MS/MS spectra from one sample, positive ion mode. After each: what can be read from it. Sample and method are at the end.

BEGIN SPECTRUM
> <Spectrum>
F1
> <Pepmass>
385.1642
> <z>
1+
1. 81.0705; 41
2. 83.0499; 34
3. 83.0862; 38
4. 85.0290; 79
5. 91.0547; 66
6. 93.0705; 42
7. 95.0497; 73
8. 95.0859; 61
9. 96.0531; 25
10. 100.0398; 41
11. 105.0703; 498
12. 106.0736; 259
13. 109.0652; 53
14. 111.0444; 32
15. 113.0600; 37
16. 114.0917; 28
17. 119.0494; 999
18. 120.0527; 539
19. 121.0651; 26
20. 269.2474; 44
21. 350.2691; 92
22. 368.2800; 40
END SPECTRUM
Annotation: Likely formula C22H24O6 ([M+H]+, ion C22H25O6+). Eluted at 10.5 min.

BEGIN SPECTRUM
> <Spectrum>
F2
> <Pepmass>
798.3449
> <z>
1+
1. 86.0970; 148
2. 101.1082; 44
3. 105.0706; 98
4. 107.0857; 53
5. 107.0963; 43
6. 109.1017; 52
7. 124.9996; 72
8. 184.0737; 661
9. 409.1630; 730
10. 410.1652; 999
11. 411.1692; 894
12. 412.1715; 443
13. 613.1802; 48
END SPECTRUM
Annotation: Low-mass fragments fit 109.1017 C8H13+, 107.0857 C8H11+, 105.0706 C8H9+, 86.0970 C5H12N+. Eluted at 10.7 min.

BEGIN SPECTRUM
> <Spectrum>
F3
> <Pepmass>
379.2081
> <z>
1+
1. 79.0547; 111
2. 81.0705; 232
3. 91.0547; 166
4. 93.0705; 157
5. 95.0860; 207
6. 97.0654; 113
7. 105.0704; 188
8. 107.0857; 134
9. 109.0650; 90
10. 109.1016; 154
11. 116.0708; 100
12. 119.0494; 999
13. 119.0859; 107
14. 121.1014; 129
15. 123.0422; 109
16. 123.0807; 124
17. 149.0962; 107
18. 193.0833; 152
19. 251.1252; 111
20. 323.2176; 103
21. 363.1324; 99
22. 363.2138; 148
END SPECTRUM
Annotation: Candidate ion formulas, none certain: C17H35N2O3S2+ 0.25. Low-mass fragments fit 121.1014 C9H13+, 109.1016 C8H13+, 107.0857 C8H11+, 105.0704 C8H9+, 95.0860 C7H11+, 93.0705 C7H9+, 91.0547 C7H7+, 81.0705 C6H9+. Often a marker: 91.0547 (benzyl or tropylium); isomers are possible. Eluted at 10.4 min.

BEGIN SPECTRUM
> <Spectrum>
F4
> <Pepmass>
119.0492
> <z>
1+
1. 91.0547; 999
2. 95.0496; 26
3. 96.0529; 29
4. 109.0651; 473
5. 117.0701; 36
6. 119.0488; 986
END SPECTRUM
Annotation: Composition C8H7O+; not identified further. Eluted at 10.6 min.
Candidates, with the chance of each: Phenylacetic acid, O=C(O)Cc1ccccc1 as [M+H-H2O]+ 0.30; 4-ethenylidenecyclohexa-2,5-dien-1-one, C=C=C1C=CC(=O)C=C1 as [M+H]+ 0.04; none of these 0.66

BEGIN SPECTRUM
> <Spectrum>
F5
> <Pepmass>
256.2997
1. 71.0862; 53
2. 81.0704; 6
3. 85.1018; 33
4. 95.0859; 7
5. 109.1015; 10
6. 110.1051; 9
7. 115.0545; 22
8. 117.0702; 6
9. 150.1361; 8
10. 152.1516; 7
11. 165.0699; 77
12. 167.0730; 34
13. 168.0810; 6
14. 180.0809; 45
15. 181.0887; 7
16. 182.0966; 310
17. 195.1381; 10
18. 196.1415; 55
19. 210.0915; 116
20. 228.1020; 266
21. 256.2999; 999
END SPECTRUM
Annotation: Low-mass fragments fit 85.1018 C6H13+. Eluted at 10.8 min.

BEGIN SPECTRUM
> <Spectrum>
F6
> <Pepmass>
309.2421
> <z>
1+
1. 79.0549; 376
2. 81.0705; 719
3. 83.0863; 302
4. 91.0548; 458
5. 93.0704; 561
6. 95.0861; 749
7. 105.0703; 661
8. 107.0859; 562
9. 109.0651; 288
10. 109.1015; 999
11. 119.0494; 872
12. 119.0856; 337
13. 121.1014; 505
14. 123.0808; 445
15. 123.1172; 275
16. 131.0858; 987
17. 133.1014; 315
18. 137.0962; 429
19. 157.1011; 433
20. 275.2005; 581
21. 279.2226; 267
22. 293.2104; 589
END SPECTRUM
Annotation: Composition C19H33O3+; not identified further. Class: Fatty Acyls. A better scan would help confirm this. Eluted at 10.7 min.

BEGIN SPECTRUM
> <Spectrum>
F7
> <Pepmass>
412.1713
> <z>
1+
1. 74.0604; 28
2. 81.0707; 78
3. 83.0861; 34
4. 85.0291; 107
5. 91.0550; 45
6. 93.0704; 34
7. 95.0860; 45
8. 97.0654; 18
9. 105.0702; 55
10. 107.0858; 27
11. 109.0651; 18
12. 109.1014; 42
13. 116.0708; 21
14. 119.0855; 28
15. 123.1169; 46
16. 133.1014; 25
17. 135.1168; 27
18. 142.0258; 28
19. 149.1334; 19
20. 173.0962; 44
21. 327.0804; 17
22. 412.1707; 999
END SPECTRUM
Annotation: Low-mass fragments fit 123.1169 C9H15+, 119.0855 C9H11+, 109.1014 C8H13+, 105.0702 C8H9+, 95.0860 C7H11+, 93.0704 C7H9+, 85.0291 C4H5O2+, 83.0861 C6H11+. Eluted at 10.7 min.

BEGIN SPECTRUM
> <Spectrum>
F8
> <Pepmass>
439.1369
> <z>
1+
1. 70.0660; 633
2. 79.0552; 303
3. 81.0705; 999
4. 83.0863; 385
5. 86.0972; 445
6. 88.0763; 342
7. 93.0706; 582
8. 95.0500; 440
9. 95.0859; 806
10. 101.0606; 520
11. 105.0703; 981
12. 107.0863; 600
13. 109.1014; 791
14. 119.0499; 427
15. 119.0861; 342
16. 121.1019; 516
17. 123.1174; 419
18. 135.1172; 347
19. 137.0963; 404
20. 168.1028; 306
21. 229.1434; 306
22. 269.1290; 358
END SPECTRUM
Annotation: Low-mass fragments fit 137.0963 C9H13O+, 135.1172 C10H15+, 123.1174 C9H15+, 121.1019 C9H13+, 109.1014 C8H13+, 105.0703 C8H9+, 95.0859 C7H11+, 81.0705 C6H9+. Eluted at 10.5 min.

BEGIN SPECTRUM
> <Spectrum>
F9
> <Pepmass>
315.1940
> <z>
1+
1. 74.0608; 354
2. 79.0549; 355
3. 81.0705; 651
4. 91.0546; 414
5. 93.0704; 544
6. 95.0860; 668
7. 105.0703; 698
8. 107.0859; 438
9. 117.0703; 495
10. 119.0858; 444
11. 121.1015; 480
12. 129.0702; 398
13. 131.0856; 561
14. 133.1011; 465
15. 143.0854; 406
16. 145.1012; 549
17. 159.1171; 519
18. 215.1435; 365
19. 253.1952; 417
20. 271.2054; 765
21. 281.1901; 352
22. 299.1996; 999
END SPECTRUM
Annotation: Composition C20H27O3+; not identified further. Eluted at 10.8 min.

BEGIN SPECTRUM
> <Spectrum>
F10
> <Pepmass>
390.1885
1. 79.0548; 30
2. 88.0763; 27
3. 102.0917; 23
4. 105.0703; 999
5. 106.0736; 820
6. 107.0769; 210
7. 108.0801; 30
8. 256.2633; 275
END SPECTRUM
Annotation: Ion formula probably C19H29NNaO6+. This ion alone may not settle the call. Much of the strong signal is not assigned to this ion. Eluted at 10.7 min.

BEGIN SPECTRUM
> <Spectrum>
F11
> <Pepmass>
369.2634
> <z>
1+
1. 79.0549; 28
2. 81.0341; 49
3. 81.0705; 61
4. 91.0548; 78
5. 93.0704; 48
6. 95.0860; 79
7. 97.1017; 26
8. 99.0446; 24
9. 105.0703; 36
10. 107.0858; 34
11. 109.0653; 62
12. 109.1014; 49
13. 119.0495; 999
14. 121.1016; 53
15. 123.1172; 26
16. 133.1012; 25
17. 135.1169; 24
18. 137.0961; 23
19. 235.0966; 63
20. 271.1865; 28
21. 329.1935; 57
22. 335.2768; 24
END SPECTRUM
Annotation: Main product ions: 119.0495 C8H7O+, 109.0653 C7H9O+, 95.0860 C7H11+, 91.0548 C7H7+. Ion formula probably C21H37O5+. Eluted at 10.5 min.

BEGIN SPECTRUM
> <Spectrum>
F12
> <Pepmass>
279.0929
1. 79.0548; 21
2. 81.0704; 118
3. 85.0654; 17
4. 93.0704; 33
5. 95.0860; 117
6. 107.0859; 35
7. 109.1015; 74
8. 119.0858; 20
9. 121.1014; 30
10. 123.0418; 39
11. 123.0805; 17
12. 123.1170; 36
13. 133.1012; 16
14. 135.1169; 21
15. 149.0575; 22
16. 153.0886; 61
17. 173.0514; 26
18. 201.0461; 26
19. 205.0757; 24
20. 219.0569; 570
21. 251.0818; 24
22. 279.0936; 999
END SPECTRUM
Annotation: Composition C18H16OP+; not identified further. Eluted at 10.8 min.

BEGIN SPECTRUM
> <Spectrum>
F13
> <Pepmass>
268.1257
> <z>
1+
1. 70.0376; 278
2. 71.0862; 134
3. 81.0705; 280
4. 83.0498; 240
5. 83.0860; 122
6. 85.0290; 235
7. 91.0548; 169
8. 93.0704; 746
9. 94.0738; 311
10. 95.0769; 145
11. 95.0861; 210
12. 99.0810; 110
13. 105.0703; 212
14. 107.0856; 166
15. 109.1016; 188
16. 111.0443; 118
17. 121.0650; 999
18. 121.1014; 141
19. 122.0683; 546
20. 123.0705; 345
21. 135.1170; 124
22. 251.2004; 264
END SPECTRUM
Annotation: Precursor loses C6H10O4 to 122.0683. Low-mass fragments fit 111.0443 C6H7O2+, 99.0810 C6H11O+, 85.0290 C4H5O2+, 83.0860 C6H11+, 83.0498 C5H7O+, 81.0705 C6H9+. Eluted at 10.7 min.

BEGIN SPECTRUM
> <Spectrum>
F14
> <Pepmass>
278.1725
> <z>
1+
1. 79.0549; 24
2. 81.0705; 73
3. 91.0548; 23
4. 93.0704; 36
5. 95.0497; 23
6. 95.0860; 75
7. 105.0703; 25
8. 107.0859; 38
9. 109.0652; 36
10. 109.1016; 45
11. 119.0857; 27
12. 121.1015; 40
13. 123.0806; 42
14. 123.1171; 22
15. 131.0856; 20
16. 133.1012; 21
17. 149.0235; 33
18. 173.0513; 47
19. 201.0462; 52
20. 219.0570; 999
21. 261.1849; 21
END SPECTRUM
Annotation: Low-mass fragments fit 95.0860 C7H11+, 81.0705 C6H9+. Eluted at 10.6 min.

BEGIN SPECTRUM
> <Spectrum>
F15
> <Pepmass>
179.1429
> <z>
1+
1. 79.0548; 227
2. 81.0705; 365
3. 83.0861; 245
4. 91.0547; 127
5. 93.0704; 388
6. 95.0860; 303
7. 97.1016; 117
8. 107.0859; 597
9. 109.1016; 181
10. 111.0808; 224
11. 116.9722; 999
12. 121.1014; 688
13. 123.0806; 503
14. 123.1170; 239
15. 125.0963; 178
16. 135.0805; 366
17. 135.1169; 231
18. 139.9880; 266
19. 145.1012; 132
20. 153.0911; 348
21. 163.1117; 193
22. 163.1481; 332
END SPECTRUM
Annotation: Composition C12H19O+; not identified further. Eluted at 10.3 min.

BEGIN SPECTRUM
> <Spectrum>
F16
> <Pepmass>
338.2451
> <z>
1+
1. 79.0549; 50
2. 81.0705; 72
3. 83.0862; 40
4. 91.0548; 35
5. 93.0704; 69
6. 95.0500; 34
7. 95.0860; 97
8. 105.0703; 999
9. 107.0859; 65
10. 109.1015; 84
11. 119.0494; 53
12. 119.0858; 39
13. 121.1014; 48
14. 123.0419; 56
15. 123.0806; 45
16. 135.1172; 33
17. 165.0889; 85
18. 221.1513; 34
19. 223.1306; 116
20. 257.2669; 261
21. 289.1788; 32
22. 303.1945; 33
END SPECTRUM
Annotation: Low-mass fragments fit 109.1015 C8H13+, 107.0859 C8H11+, 105.0703 C8H9+, 95.0860 C7H11+, 93.0704 C7H9+, 81.0705 C6H9+. Eluted at 10.5 min.

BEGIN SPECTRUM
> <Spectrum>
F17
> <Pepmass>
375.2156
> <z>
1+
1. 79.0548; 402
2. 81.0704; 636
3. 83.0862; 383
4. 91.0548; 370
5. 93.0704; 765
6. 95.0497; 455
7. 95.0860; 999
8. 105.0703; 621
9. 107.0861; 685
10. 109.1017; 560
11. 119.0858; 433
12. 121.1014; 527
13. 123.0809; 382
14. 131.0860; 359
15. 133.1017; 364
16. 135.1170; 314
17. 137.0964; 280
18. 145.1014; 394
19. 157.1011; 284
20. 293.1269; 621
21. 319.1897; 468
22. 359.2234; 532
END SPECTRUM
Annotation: Ion formula probably C20H32NaO5+. Eluted at 10.8 min.
Candidates for C20H32O5 [M+Na]+, with the chance of each: Prostaglandin H2, CCCCCC(O)C=CC1C2CC(OO2)C1CC=CCCCC(=O)O 0.11; Thromboxane A2, CCCCCC(O)C=CC1OC2CC(O2)C1CC=CCCCC(=O)O 0.09; none of these 0.80

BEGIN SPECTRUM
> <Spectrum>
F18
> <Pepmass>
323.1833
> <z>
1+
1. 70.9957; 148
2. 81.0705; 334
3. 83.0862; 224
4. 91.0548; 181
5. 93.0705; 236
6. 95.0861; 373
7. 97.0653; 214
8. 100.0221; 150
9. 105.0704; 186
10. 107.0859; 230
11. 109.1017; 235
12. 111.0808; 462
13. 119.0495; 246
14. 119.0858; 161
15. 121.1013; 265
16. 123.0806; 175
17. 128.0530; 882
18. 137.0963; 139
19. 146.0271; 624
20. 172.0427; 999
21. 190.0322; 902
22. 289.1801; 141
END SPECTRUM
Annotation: Low-mass fragments fit 121.1013 C9H13+, 111.0808 C7H11O+, 109.1017 C8H13+, 107.0859 C8H11+, 95.0861 C7H11+, 93.0705 C7H9+, 83.0862 C6H11+, 81.0705 C6H9+. Eluted at 10.6 min.

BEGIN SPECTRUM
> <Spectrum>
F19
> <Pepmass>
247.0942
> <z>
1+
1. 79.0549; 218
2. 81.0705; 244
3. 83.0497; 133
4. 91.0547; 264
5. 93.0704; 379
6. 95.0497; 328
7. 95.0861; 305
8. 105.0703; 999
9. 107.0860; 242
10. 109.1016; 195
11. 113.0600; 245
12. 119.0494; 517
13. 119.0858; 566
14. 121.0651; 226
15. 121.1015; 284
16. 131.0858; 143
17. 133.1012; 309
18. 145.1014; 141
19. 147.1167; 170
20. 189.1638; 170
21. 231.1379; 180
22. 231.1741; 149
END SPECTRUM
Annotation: Ion formula probably C12H16NaO4+. This spectrum alone may not be enough to confirm it. Eluted at 10.5 min.

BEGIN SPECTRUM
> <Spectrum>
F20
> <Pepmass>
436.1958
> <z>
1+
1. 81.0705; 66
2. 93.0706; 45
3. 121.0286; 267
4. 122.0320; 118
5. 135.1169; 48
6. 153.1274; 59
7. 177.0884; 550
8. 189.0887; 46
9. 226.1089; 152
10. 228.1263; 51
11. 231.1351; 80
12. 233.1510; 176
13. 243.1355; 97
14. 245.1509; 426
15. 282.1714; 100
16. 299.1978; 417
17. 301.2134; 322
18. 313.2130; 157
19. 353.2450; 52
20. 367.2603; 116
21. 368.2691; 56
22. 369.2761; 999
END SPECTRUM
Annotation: Composition C22H30NO8+; not identified further. A better scan would help confirm this. Much of the strong signal is not assigned to this ion. Eluted at 10.4 min.

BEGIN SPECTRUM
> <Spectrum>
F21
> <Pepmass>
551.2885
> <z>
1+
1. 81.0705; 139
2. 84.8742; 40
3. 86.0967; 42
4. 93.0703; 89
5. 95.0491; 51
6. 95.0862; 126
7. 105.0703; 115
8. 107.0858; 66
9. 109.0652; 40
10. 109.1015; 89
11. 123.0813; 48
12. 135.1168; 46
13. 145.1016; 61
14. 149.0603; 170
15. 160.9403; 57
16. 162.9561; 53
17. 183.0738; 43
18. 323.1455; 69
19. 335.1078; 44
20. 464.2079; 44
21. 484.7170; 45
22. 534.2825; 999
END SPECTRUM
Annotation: Low-mass fragments fit 145.1016 C11H13+, 109.1015 C8H13+, 107.0858 C8H11+, 105.0703 C8H9+, 95.0862 C7H11+, 95.0491 C6H7O+, 93.0703 C7H9+, 81.0705 C6H9+. Eluted at 10.4 min.

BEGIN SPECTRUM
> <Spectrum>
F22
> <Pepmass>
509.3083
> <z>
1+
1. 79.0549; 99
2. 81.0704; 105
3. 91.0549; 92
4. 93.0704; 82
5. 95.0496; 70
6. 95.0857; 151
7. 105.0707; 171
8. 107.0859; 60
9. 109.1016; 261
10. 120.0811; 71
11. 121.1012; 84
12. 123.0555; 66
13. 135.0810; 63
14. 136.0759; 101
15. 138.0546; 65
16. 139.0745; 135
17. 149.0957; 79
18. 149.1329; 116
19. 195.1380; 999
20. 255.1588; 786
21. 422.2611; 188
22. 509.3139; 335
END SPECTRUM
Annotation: Possibly a dimer of the ion at 255.1588. Low-mass fragments fit 149.1329 C11H17+, 136.0759 C8H10NO+, 121.1012 C9H13+, 109.1016 C8H13+, 95.0857 C7H11+, 91.0549 C7H7+, 81.0704 C6H9+, 79.0549 C6H7+. Eluted at 10.6 min.

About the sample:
Organisms in the study include: Fungi, Bacteria, Eukaryota
Study design: Ocean sediments from the Arctic and the Gulf of Maine were profiled by untargeted metabolomics. The runs are single environmental samples with no treatment groups.
Preparation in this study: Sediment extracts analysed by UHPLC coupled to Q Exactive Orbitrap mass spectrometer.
Material: ocean sediment
Method: UHPLC Q Exactive Orbitrap
Title: Ocean Sediments
MassIVE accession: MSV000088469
